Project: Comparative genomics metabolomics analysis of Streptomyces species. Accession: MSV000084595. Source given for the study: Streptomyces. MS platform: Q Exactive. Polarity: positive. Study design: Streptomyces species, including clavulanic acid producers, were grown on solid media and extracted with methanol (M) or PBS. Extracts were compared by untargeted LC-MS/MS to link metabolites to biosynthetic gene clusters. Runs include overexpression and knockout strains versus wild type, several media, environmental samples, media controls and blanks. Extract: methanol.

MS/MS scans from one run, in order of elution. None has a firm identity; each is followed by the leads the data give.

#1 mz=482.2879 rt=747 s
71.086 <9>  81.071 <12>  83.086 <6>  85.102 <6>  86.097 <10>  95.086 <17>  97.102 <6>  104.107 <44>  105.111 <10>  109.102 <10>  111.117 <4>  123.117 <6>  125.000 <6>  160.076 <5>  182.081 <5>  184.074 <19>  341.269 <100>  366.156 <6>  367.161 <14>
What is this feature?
Ion formula C22H45NO8P+; adduct and structure open. Class: Glycerophospholipids. A better scan would help confirm this.
Peak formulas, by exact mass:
71.086: C5H11+
81.071: C6H9+
83.086: C6H11+
85.102: C6H13+
86.097: C5H12N+
95.086: C7H11+
97.102: C7H13+
104.107: C5H14NO+
109.102: C8H13+
111.117: C8H15+
123.117: C9H15+
125.000: C2H6O4P+
160.076: C10H10NO+
182.081: C9H12NO3+
184.074: C5H15NO4P+
341.269: C20H37O4+

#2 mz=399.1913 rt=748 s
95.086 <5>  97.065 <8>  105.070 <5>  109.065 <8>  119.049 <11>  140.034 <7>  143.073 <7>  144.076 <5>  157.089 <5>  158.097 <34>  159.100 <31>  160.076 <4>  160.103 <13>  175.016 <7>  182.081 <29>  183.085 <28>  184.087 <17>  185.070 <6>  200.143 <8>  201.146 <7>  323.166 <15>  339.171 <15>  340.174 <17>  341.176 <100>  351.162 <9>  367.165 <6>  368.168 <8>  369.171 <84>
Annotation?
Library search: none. Ranked ion formulas (unconfirmed): C22H27N2O5+ (56% of fragment height). Top candidate: [M+H]+ of C22H26N2O5. If C22H27N2O5+: assigned ions: 367.165 C21H23N2O4+, 341.176 C21H25O4+, 339.171 C20H23N2O3+, 182.081 C9H12NO3+, 160.076 C10H10NO+, 158.097 C11H12N+, 140.034 C6H6NO3+, 119.049 C8H7O+, 109.065 C7H9O+, 105.070 C8H9+, 97.065 C6H9O+, 95.086 C7H11+. Losses from the precursor: C2H4O2 to 339.171.

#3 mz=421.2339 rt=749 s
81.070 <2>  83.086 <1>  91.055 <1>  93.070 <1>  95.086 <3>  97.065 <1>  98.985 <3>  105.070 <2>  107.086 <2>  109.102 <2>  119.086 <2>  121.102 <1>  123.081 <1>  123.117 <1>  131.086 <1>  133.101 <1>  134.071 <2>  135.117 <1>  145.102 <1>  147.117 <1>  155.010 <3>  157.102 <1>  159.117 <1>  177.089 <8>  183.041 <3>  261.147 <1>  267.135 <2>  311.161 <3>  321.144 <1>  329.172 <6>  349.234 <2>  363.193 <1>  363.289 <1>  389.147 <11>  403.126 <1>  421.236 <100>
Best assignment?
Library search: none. No confident formula. Low-mass fragments fit 159.117 C12H15+, 157.102 C12H13+, 147.117 C11H15+, 145.102 C11H13+, 135.117 C10H15+, 133.101 C10H13+, 131.086 C10H11+, 123.117 C9H15+, 123.081 C8H11O+, 121.102 C9H13+, 119.086 C9H11+, 109.102 C8H13+, 107.086 C8H11+, 105.070 C8H9+, 97.065 C6H9O+, 95.086 C7H11+, 93.070 C7H9+, 91.055 C7H7+, 83.086 C6H11+, 81.070 C6H9+.

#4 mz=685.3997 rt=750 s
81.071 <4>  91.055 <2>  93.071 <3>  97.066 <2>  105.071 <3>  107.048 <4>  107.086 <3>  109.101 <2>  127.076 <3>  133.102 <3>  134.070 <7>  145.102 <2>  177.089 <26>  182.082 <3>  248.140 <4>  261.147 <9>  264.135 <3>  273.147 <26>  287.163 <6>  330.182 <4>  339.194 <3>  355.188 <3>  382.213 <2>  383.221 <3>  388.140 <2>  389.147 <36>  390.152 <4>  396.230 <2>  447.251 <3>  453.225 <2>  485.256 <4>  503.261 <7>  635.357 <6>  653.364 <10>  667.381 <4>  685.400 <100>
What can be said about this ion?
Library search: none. No confident formula. Low-mass fragments fit 145.102 C11H13+, 133.102 C10H13+, 127.076 C7H11O2+, 109.101 C8H13+, 107.086 C8H11+, 93.071 C7H9+.

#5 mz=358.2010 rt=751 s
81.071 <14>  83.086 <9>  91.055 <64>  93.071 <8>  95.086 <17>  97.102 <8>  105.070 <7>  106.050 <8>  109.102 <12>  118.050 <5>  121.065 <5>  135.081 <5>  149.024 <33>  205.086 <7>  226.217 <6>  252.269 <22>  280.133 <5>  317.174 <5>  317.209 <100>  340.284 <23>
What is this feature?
Tentative composition C21H28NO4+. Some main peaks are unassigned, so the spectrum may be mixed.

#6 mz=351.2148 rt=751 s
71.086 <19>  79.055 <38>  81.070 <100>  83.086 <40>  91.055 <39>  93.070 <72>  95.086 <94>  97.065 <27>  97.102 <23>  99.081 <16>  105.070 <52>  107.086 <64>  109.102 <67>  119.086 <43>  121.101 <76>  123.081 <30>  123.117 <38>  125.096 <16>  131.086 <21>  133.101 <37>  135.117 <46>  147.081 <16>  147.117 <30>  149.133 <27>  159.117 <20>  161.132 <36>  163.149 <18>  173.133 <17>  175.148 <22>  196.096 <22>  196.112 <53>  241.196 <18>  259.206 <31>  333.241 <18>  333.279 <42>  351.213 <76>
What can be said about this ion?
Tentative composition C18H32NaO5+.
Peak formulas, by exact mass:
71.086: C5H11+
79.055: C6H7+
81.070: C6H9+
83.086: C6H11+
91.055: C7H7+
93.070: C7H9+
95.086: C7H11+
97.065: C6H9O+
97.102: C7H13+
99.081: C6H11O+
105.070: C8H9+
107.086: C8H11+
109.102: C8H13+
119.086: C9H11+
121.101: C9H13+
123.081: C8H11O+
123.117: C9H15+
125.096: C8H13O+
131.086: C10H11+
133.101: C10H13+
135.117: C10H15+
147.081: C10H11O+
147.117: C11H15+
149.133: C11H17+
159.117: C12H15+
161.132: C12H17+
163.149: C12H19+
173.133: C13H17+
175.148: C13H19+
259.206: C18H27O+
351.213: precursor

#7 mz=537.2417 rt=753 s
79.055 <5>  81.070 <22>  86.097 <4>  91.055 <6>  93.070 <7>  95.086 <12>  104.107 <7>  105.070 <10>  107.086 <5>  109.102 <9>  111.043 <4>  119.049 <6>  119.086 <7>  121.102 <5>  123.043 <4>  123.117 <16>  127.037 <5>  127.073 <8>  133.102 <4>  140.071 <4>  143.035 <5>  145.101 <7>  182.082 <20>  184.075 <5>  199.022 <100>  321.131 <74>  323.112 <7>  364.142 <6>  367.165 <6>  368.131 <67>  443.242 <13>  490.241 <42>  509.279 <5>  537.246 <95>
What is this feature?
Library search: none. No confident formula. Low-mass fragments fit 145.101 C11H13+, 143.035 C6H7O4+, 123.117 C9H15+, 121.102 C9H13+, 119.086 C9H11+, 109.102 C8H13+, 107.086 C8H11+, 105.070 C8H9+, 104.107 C5H14NO+, 95.086 C7H11+, 93.070 C7H9+, 91.055 C7H7+, 81.070 C6H9+.

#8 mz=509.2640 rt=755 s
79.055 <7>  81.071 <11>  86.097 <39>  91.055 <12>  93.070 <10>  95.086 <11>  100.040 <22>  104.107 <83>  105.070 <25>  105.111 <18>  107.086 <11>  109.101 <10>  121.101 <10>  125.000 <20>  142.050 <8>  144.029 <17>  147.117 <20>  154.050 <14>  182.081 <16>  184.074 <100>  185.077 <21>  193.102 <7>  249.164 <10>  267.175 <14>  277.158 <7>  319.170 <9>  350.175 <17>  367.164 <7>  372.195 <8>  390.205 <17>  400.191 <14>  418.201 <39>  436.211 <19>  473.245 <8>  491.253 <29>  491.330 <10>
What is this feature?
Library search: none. No confident formula. Low-mass fragments fit 154.050 C7H8NO3+, 147.117 C11H15+, 144.029 C5H6NO4+, 142.050 C6H8NO3+, 121.101 C9H13+, 109.101 C8H13+, 107.086 C8H11+, 105.070 C8H9+, 104.107 C5H14NO+, 100.040 C4H6NO2+, 95.086 C7H11+, 93.070 C7H9+, 91.055 C7H7+, 86.097 C5H12N+, 81.071 C6H9+. Possible markers: 104.107 (choline).

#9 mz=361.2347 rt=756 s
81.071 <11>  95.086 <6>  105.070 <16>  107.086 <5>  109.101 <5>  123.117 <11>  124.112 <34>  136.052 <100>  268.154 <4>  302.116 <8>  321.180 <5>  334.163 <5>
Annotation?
Tentative composition C20H34NaO4+. This ion alone may not settle the call.
Peak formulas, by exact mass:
81.071: C6H9+
95.086: C7H11+
105.070: C8H9+
107.086: C8H11+
109.101: C8H13+
123.117: C9H15+
136.052: C8H8O2+•

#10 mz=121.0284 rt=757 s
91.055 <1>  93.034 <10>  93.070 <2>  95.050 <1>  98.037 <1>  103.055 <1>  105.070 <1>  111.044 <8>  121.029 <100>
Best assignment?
Tentatively Salicylic acid, O=C(O)c1ccccc1O (C7H6O3, [M+H-H2O]+).

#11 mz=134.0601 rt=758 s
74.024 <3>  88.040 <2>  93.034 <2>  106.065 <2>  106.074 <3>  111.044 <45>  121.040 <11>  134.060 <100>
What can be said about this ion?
Ion formula C8H8NO+; adduct and structure open.

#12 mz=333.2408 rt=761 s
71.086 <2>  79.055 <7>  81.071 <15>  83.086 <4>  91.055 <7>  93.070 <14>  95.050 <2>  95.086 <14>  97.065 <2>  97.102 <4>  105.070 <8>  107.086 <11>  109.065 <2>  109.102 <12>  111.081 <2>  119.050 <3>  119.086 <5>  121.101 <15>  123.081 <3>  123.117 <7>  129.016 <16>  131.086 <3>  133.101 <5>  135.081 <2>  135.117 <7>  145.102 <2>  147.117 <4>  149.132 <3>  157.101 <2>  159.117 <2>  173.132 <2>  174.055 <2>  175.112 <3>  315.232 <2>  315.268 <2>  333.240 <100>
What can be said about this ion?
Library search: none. No confident formula. Losses from the precursor: H2O to 315.232. Low-mass fragments fit 173.132 C13H17+, 159.117 C12H15+, 157.101 C12H13+, 149.132 C11H17+, 147.117 C11H15+, 135.117 C10H15+, 135.081 C9H11O+, 133.101 C10H13+, 131.086 C10H11+, 123.117 C9H15+, 123.081 C8H11O+, 121.101 C9H13+, 119.086 C9H11+, 111.081 C7H11O+, 109.102 C8H13+, 109.065 C7H9O+, 107.086 C8H11+, 105.070 C8H9+, 97.102 C7H13+, 97.065 C6H9O+, 95.086 C7H11+, 95.050 C6H7O+, 93.070 C7H9+, 91.055 C7H7+, 83.086 C6H11+, 81.071 C6H9+. Possible markers: 91.055 (benzyl or tropylium).

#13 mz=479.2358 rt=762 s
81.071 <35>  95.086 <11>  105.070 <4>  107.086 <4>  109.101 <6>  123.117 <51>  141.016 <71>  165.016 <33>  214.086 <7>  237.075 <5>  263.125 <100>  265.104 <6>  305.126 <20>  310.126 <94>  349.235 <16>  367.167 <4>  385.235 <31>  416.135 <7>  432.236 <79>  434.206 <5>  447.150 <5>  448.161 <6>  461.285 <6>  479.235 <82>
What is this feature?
Likely formula C22H36N2O8 ([M+Na]+, ion C22H36N2NaO8+).
Peak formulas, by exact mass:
81.071: C6H9+
95.086: C7H11+
105.070: C8H9+
107.086: C8H11+
109.101: C8H13+
123.117: C9H15+
141.016: C4H6NaO4+
165.016: C6H6NaO4+
214.086: C13H12NO2+
237.075: C10H14NaO5+
265.104: C9H17N2O7+
310.126: C13H21NNaO6+
385.235: C19H33N2O6+
479.235: precursor

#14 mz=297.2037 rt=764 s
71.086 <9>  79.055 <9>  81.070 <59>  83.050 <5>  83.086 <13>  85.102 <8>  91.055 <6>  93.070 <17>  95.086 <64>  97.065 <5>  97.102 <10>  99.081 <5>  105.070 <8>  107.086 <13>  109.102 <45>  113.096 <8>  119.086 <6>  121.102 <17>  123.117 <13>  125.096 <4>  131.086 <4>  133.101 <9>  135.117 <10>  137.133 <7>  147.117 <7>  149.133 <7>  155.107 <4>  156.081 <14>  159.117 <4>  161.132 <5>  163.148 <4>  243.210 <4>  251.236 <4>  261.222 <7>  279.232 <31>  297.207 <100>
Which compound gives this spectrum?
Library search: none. No confident formula. Low-mass fragments fit 113.096 C7H13O+, 99.081 C6H11O+, 97.102 C7H13+, 97.065 C6H9O+, 95.086 C7H11+, 93.070 C7H9+, 91.055 C7H7+, 85.102 C6H13+, 83.086 C6H11+, 83.050 C5H7O+, 81.070 C6H9+, 79.055 C6H7+.

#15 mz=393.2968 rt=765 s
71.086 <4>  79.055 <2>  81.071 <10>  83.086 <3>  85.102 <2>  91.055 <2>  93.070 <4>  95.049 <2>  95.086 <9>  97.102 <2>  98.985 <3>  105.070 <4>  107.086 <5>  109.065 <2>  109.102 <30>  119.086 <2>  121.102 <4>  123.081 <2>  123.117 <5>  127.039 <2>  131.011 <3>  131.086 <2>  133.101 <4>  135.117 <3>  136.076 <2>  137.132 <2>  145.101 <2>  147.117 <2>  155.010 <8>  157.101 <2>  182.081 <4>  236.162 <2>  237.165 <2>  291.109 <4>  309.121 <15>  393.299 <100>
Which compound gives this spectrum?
Tentative composition C22H42NaO4+.
Peak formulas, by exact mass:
71.086: C5H11+
79.055: C6H7+
81.071: C6H9+
83.086: C6H11+
85.102: C6H13+
91.055: C7H7+
93.070: C7H9+
95.049: C6H7O+
95.086: C7H11+
97.102: C7H13+
105.070: C8H9+
107.086: C8H11+
109.065: C7H9O+
109.102: C8H13+
119.086: C9H11+
121.102: C9H13+
123.081: C8H11O+
123.117: C9H15+
127.039: C6H7O3+
131.086: C10H11+
133.101: C10H13+
135.117: C10H15+
137.132: C10H17+
145.101: C11H13+
147.117: C11H15+
157.101: C12H13+
393.299: precursor

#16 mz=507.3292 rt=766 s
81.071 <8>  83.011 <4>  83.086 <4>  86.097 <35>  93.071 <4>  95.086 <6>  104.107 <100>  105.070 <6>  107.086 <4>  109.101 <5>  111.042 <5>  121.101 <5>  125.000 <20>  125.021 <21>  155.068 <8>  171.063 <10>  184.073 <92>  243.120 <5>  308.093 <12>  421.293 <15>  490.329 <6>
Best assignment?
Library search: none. No confident formula. Low-mass fragments fit 109.101 C8H13+, 105.070 C8H9+, 104.107 C5H14NO+, 95.086 C7H11+, 86.097 C5H12N+. Possible markers: 104.107 (choline).
